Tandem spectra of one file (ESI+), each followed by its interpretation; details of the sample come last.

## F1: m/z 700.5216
279.2679=0.03 [C19H35O+]
337.2725=0.65 [C21H37O3+]
364.2597=0.30 [C18H39NO4P+]
460.2795=0.05 [C23H43NO6P+]
559.5049=0.20 [C37H67O3+]
700.5243=1.00 [C39H75NO7P+ (precursor)]
Tentatively the lipid PE O-34:3 (C39H74NO7P, [M+H]+). Elutes at 6.8 min.

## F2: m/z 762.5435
125.0000=0.06 [C2H6O4P+]
184.0732=1.00 [C5H15NO4P+]
185.0763=0.55
186.0779=0.28
760.1421=0.12
Best ion formula, uncertain: C44H77NO7P+. Elutes at 6.9 min.

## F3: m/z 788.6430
124.9998=0.06 [C2H6O4P+]
184.0727=1.00 [C5H15NO4P+]
185.0756=0.55
186.0772=0.28
786.0735=0.13
Best ion formula, uncertain: C45H91NO7P+. A better scan would help confirm this. Elutes at 7.1 min.

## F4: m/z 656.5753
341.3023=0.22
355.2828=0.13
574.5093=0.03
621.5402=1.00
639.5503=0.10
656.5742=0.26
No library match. Formula: undetermined. Mass differences fit NH3 to 639.5503, H2O + NH3 to 621.5402. Elutes at 7.2 min.

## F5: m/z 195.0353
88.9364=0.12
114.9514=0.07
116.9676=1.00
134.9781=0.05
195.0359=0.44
Reads as inorganic or metal-containing ion. Elutes at 7.2 min.

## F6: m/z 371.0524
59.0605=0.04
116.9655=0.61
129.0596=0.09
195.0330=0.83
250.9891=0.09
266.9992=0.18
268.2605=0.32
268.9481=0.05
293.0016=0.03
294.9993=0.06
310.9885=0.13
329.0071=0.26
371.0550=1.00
Reads as metal adduct ion. A better scan would help confirm this. Elutes at 7.2 min.

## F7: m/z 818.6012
184.0717=0.19 [C9H12O4+•]
759.5213=0.03
760.5812=0.45 [C46H81O6P+•]
818.6026=1.00 [C48H85NO7P+ (precursor)]
Best ion formula, uncertain: C48H85NO7P+. Likely class: Glycerophospholipids. Elutes at 7.3 min.

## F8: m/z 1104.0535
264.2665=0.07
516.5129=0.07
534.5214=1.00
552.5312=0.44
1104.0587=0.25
Best ion formula, uncertain: C70H139N2O6+. Some main peaks are unassigned, so the spectrum may be mixed. Elutes at 7.3 min.

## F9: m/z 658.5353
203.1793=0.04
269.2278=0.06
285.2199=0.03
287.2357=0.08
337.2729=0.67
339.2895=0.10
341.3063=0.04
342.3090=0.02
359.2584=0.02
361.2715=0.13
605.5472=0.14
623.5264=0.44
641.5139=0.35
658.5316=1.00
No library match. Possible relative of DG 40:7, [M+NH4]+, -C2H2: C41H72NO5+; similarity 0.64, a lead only. Formula: undetermined. Mass differences fit NH3 to 641.5139. Elutes at 7.3 min.

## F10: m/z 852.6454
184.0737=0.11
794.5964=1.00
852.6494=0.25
Best ion formula, uncertain: C49H91NO8P+. A better scan would help confirm this. Some main peaks are unassigned, so the spectrum may be mixed. Elutes at 7.4 min.

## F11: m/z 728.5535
294.3136=0.03 [C20H40N+]
307.2979=0.03 [C21H39O+]
337.2721=0.66 [C21H37O3+]
339.2877=0.04 [C21H39O3+]
390.2729=0.02
392.2899=0.32 [C20H43NO4P+]
460.2792=0.05 [C23H43NO6P+]
587.5342=0.21
710.5419=0.02
728.5535=1.00 [C41H79NO7P+ (precursor)]
Tentatively the lipid PE O-36:3 (C41H78NO7P, [M+H]+). Elutes at 7.4 min.

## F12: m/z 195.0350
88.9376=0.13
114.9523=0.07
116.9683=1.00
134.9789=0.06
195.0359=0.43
Reads as inorganic or metal-containing ion. Elutes at 7.6 min.

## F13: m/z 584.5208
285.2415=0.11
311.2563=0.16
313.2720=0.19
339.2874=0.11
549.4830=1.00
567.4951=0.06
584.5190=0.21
Composition C35H70NO5+; not identified further. Elutes at 7.6 min.

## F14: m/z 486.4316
165.0914=1.00 [C10H13O2+]
205.1272=0.03
429.3670=0.22
486.4315=0.59 [C32H56NO2+ (precursor)]
Best ion formula, uncertain: C32H56NO2+. A better scan would help confirm this. Elutes at 7.7 min.

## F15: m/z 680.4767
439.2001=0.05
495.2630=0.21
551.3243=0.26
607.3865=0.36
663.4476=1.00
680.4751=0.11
Composition C42H67NO4P+; not identified further. Elutes at 7.7 min.

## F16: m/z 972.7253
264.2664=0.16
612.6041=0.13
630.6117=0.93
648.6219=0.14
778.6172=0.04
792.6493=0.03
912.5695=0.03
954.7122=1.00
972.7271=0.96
Composition C54H102NO13+; not identified further. A better scan would help confirm this. Elutes at 7.7 min.

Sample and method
Source: Homo sapiens
Sample: method: positive mode QTOF; material: fasted plasma; clinical group: healthy control
Dataset: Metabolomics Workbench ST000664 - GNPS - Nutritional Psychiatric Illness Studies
